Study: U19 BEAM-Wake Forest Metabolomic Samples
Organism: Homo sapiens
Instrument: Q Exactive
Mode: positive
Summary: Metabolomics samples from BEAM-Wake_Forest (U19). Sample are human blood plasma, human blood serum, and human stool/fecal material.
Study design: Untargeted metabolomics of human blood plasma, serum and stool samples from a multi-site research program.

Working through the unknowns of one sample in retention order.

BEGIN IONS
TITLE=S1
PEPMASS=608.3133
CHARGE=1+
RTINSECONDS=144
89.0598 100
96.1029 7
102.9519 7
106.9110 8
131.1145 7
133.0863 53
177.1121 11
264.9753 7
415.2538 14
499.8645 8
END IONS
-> Small ions: 133.0863 C6H13O3+, 89.0598 C4H9O2+. Possible markers: 133.0863 (polyethylene glycol unit), 89.0598 (polyethylene glycol unit). Formula: undetermined. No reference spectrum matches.

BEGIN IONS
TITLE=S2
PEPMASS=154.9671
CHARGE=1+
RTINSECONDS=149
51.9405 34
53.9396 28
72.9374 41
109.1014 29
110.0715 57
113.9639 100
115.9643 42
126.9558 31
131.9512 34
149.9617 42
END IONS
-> Likely inorganic or metal-containing ion. (p = 0.80)

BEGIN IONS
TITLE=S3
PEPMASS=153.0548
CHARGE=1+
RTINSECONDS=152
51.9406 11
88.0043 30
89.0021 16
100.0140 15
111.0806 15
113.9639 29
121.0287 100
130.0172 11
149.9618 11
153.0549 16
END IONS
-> The ion is C8H9O3+.

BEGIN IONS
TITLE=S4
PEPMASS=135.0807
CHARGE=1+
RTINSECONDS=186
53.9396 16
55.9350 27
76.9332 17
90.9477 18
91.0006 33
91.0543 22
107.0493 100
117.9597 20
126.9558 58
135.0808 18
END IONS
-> Ion formula probably C9H11O+. May be an in-source fragment. Some main peaks are unassigned, so the spectrum may be mixed.

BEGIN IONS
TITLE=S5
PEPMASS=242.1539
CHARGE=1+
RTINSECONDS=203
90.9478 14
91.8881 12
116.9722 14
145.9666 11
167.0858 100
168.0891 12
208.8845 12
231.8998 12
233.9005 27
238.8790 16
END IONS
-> Ion formula probably C16H20NO+. Some main peaks are unassigned, so the spectrum may be mixed.

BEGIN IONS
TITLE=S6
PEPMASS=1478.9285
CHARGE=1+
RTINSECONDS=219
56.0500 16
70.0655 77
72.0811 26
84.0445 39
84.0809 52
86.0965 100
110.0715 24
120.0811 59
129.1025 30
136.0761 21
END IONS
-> Small ions: 136.0761 C8H10NO+, 129.1025 C6H13N2O+, 120.0811 C8H10N+, 110.0715 C5H8N3+, 86.0965 C5H12N+, 84.0809 C5H10N+, 84.0445 C4H6NO+, 72.0811 C4H10N+, 70.0655 C4H8N+, 56.0500 C3H6N+. Possible markers: 136.0761 (tyrosine immonium), 120.0811 (phenylalanine immonium), 110.0715 (histidine immonium). Formula: undetermined. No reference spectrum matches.

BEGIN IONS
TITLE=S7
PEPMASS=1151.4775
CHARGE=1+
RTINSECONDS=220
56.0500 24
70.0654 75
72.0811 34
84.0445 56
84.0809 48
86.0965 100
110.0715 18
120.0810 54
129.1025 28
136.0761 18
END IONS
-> Small ions: 136.0761 C8H10NO+, 129.1025 C6H13N2O+, 120.0810 C8H10N+, 110.0715 C5H8N3+, 86.0965 C5H12N+, 84.0809 C5H10N+, 84.0445 C4H6NO+, 72.0811 C4H10N+, 70.0654 C4H8N+, 56.0500 C3H6N+. Possible markers: 136.0761 (tyrosine immonium), 120.0810 (phenylalanine immonium), 110.0715 (histidine immonium). Formula: undetermined. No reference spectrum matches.

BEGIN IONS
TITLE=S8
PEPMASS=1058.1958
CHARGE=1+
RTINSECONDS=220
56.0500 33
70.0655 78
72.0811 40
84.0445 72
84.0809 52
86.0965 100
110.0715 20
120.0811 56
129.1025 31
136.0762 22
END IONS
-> Small ions: 136.0762 C8H10NO+, 129.1025 C6H13N2O+, 120.0811 C8H10N+, 110.0715 C5H8N3+, 86.0965 C5H12N+, 84.0809 C5H10N+, 84.0445 C4H6NO+, 72.0811 C4H10N+, 70.0655 C4H8N+, 56.0500 C3H6N+. Possible markers: 136.0762 (tyrosine immonium), 120.0811 (phenylalanine immonium), 110.0715 (histidine immonium). Formula: undetermined. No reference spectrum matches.

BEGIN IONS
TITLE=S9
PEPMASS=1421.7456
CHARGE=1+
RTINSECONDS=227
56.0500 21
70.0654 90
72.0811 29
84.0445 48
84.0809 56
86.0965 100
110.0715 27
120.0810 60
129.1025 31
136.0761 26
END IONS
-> Small ions: 136.0761 C8H10NO+, 129.1025 C6H13N2O+, 120.0810 C8H10N+, 110.0715 C5H8N3+, 86.0965 C5H12N+, 84.0809 C5H10N+, 84.0445 C4H6NO+, 72.0811 C4H10N+, 70.0654 C4H8N+, 56.0500 C3H6N+. Possible markers: 136.0761 (tyrosine immonium), 120.0810 (phenylalanine immonium), 110.0715 (histidine immonium). Formula: undetermined. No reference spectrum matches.

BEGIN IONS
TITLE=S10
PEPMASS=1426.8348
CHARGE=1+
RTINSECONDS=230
56.0500 18 C3H6N+
70.0654 80 C4H8N+
72.0811 37 C4H10N+
84.0445 45 C4H6NO+
84.0809 50 C5H10N+
86.0965 100 C5H12N+
110.0715 22 C5H8N3+
120.0810 62 C8H10N+
129.1025 32 C6H13N2O+
136.0761 21 C8H10NO+
END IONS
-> Ion formula probably C73H112N13O16+. (p = 0.80)

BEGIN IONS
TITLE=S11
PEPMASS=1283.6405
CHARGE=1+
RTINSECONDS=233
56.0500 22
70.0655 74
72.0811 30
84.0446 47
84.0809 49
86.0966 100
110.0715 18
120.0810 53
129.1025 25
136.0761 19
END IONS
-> Small ions: 136.0761 C8H10NO+, 129.1025 C6H13N2O+, 120.0810 C8H10N+, 110.0715 C5H8N3+, 86.0966 C5H12N+, 84.0809 C5H10N+, 84.0446 C4H6NO+, 72.0811 C4H10N+, 70.0655 C4H8N+, 56.0500 C3H6N+. Possible markers: 136.0761 (tyrosine immonium), 120.0810 (phenylalanine immonium), 110.0715 (histidine immonium). Formula: undetermined. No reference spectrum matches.

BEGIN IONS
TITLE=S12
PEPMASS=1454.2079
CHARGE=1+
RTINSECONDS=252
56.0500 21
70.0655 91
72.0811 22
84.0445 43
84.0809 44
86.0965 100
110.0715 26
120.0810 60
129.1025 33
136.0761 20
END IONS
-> Small ions: 136.0761 C8H10NO+, 129.1025 C6H13N2O+, 120.0810 C8H10N+, 110.0715 C5H8N3+, 86.0965 C5H12N+, 84.0809 C5H10N+, 84.0445 C4H6NO+, 72.0811 C4H10N+, 70.0655 C4H8N+, 56.0500 C3H6N+. Possible markers: 136.0761 (tyrosine immonium), 120.0810 (phenylalanine immonium), 110.0715 (histidine immonium). Formula: undetermined. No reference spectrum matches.

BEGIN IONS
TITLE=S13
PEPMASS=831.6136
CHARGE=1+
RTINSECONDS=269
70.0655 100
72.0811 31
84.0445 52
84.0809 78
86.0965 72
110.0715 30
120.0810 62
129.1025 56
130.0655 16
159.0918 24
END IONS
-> Small ions: 159.0918 C10H11N2+, 130.0655 C9H8N+, 129.1025 C6H13N2O+, 120.0810 C8H10N+, 110.0715 C5H8N3+, 86.0965 C5H12N+, 84.0809 C5H10N+, 84.0445 C4H6NO+, 72.0811 C4H10N+, 70.0655 C4H8N+. Possible markers: 159.0918 (tryptophan immonium), 130.0655 (indole methylene), 120.0810 (phenylalanine immonium). Formula: undetermined. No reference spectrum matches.

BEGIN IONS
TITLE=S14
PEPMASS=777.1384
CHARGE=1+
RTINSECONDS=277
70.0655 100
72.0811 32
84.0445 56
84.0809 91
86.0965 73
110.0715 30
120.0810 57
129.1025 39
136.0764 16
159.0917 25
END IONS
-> Small ions: 159.0917 C10H11N2+, 136.0764 C8H10NO+, 129.1025 C6H13N2O+, 120.0810 C8H10N+, 110.0715 C5H8N3+, 86.0965 C5H12N+, 84.0809 C5H10N+, 84.0445 C4H6NO+, 72.0811 C4H10N+, 70.0655 C4H8N+. Possible markers: 159.0917 (tryptophan immonium), 136.0764 (tyrosine immonium), 120.0810 (phenylalanine immonium). Formula: undetermined. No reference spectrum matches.

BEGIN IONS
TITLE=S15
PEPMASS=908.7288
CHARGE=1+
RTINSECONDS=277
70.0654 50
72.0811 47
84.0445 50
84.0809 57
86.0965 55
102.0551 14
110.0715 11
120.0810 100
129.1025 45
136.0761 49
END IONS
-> Small ions: 136.0761 C8H10NO+, 129.1025 C6H13N2O+, 120.0810 C8H10N+, 110.0715 C5H8N3+, 102.0551 C4H8NO2+, 86.0965 C5H12N+, 84.0809 C5H10N+, 84.0445 C4H6NO+, 72.0811 C4H10N+, 70.0654 C4H8N+. Possible markers: 136.0761 (tyrosine immonium), 120.0810 (phenylalanine immonium), 86.0965 (leucine or isoleucine immonium). Formula: undetermined. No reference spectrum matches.

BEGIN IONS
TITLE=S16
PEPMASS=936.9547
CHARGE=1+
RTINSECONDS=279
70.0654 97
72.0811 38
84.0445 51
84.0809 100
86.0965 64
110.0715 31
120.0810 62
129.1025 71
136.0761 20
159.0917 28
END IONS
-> Small ions: 159.0917 C10H11N2+, 136.0761 C8H10NO+, 129.1025 C6H13N2O+, 120.0810 C8H10N+, 110.0715 C5H8N3+, 86.0965 C5H12N+, 84.0809 C5H10N+, 84.0445 C4H6NO+, 72.0811 C4H10N+, 70.0654 C4H8N+. Possible markers: 159.0917 (tryptophan immonium), 136.0761 (tyrosine immonium), 120.0810 (phenylalanine immonium). Formula: undetermined. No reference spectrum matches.

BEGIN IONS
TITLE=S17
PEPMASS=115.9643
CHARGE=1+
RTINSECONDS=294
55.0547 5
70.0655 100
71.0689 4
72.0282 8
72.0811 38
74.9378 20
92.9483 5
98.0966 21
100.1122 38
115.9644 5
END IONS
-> Formula: undetermined. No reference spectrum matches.

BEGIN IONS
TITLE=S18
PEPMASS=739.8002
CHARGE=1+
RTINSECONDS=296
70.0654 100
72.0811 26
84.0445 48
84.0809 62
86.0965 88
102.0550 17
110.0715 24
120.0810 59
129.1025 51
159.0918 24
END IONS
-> Small ions: 159.0918 C10H11N2+, 129.1025 C6H13N2O+, 120.0810 C8H10N+, 110.0715 C5H8N3+, 102.0550 C4H8NO2+, 86.0965 C5H12N+, 84.0809 C5H10N+, 84.0445 C4H6NO+, 72.0811 C4H10N+, 70.0654 C4H8N+. Possible markers: 159.0918 (tryptophan immonium), 120.0810 (phenylalanine immonium), 110.0715 (histidine immonium). Formula: undetermined. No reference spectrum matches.

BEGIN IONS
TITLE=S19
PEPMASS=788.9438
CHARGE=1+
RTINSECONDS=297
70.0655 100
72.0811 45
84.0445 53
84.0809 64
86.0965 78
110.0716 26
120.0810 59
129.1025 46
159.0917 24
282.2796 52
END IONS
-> Small ions: 159.0917 C10H11N2+, 129.1025 C6H13N2O+, 120.0810 C8H10N+, 110.0716 C5H8N3+, 86.0965 C5H12N+, 84.0809 C5H10N+, 84.0445 C4H6NO+, 72.0811 C4H10N+, 70.0655 C4H8N+. Possible markers: 159.0917 (tryptophan immonium), 120.0810 (phenylalanine immonium), 110.0716 (histidine immonium). Formula: undetermined. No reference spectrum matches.

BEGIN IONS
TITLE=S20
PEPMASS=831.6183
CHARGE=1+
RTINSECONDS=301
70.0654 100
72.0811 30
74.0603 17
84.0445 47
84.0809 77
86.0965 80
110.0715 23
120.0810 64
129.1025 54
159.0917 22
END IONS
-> Small ions: 159.0917 C10H11N2+, 129.1025 C6H13N2O+, 120.0810 C8H10N+, 110.0715 C5H8N3+, 86.0965 C5H12N+, 84.0809 C5H10N+, 84.0445 C4H6NO+, 74.0603 C3H8NO+, 72.0811 C4H10N+, 70.0654 C4H8N+. Possible markers: 159.0917 (tryptophan immonium), 120.0810 (phenylalanine immonium), 110.0715 (histidine immonium). Formula: undetermined. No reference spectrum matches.

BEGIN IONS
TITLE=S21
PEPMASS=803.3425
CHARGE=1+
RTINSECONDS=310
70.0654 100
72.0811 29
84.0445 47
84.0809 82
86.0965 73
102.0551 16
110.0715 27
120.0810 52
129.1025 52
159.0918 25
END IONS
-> Small ions: 159.0918 C10H11N2+, 129.1025 C6H13N2O+, 120.0810 C8H10N+, 110.0715 C5H8N3+, 102.0551 C4H8NO2+, 86.0965 C5H12N+, 84.0809 C5H10N+, 84.0445 C4H6NO+, 72.0811 C4H10N+, 70.0654 C4H8N+. Possible markers: 159.0918 (tryptophan immonium), 120.0810 (phenylalanine immonium), 110.0715 (histidine immonium). Formula: undetermined. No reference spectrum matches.

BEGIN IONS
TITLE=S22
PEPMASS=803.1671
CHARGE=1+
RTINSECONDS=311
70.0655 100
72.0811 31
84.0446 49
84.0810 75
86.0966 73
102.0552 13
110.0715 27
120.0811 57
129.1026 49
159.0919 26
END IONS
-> Small ions: 159.0919 C10H11N2+, 129.1026 C6H13N2O+, 120.0811 C8H10N+, 110.0715 C5H8N3+, 102.0552 C4H8NO2+, 86.0966 C5H12N+, 84.0810 C5H10N+, 84.0446 C4H6NO+, 72.0811 C4H10N+, 70.0655 C4H8N+. Possible markers: 159.0919 (tryptophan immonium), 120.0811 (phenylalanine immonium), 110.0715 (histidine immonium). Formula: undetermined. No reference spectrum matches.

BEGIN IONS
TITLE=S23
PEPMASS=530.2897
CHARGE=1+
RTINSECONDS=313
57.0340 47 C3H5O+
59.0497 19 C3H7O+
81.0701 21 C6H9+
89.0598 20 C4H9O2+
91.0545 29 C7H7+
95.0856 21 C7H11+
103.0391 100 C4H7O3+
105.0700 20 C8H9+
119.0858 17 C9H11+
389.2689 26 C24H37O4+
END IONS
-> Ion formula probably C26H45NO8P+.

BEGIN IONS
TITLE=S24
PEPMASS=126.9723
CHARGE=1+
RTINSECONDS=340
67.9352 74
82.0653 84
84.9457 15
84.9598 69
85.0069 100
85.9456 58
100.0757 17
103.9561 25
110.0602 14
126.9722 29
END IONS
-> Formula: undetermined. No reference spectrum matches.

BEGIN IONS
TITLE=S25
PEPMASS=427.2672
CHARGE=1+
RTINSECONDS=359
96.0182 12
97.0262 24 C3H6NaO2+
113.0211 21 C3H6NaO3+
156.0396 60
165.0910 22 C10H13O2+
169.0474 100 C6H10NaO4+
225.1100 20 C10H18NaO4+
253.1413 14 C12H22NaO4+
268.1645 10
297.1673 29 C14H26NaO5+
END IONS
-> Ion C21H40NaO7+, likely [M+Na]+ of C21H40O7; structure open. (p = 0.72)

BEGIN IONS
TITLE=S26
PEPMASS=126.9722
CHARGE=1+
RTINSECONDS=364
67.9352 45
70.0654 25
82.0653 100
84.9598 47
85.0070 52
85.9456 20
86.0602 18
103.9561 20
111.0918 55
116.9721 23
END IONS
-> Formula: undetermined. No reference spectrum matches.

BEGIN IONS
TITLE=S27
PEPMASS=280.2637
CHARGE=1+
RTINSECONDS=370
57.0704 34 C4H9+
69.0702 54 C5H9+
81.0701 100 C6H9+
83.0857 54 C6H11+
90.9767 81
95.0856 95 C7H11+
97.1013 39 C7H13+
109.1014 51 C8H13+
245.2261 46 C18H29+
263.2369 50 C18H31O+
END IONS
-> A weak lead: FA 18:2 amide, C18H33NO, [M+H]+. (p = 0.56)

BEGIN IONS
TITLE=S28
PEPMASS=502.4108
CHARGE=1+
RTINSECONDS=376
81.0701 11 C6H9+
85.0651 7 C5H9O+
95.0856 9 C7H11+
111.0808 8 C7H11O+
133.1015 100 C10H13+
134.1049 11
149.0964 29 C10H13O+
153.0916 8 C9H13O2+
171.1018 16 C9H15O3+
189.1125 9 C9H17O4+
END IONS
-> Ion formula probably C28H56NO6+. (p = 0.69)

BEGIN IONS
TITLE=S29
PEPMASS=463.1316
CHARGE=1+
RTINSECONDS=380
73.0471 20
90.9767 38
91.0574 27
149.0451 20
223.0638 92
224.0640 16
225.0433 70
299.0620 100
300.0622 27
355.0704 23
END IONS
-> Small ions: 149.0451 C5H9O5+. Formula: undetermined. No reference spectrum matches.

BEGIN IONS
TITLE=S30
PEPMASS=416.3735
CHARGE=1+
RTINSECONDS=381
57.0704 19 C4H9+
69.0703 34 C5H9+
70.0655 20 C4H8N+
88.0758 100 C4H10NO+
90.9767 25
132.1024 24 C6H14NO2+
227.2002 33 C14H27O2+
257.1742 29
311.2948 19 C20H39O2+
416.3738 66 C24H50NO4+ precursor
END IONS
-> Ion formula probably C24H50NO4+. (p = 0.84).
Ranked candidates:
  Dilauroyl peroxide, CCCCCCCCCCCC(=O)OOC(=O)CCCCCCCCCCC as [M+NH4]+: 0.30
  CCCCCCCCCCCCCCCCCC(=O)OCCN(CCO)CCO as [M+H]+: 0.19
  2-[bis(1-hydroxyethyl)amino]ethyl octadecanoate, CCCCCCCCCCCCCCCCCC(=O)OCCN(C(C)O)C(C)O as [M+H]+: 0.04
  not listed: 0.47
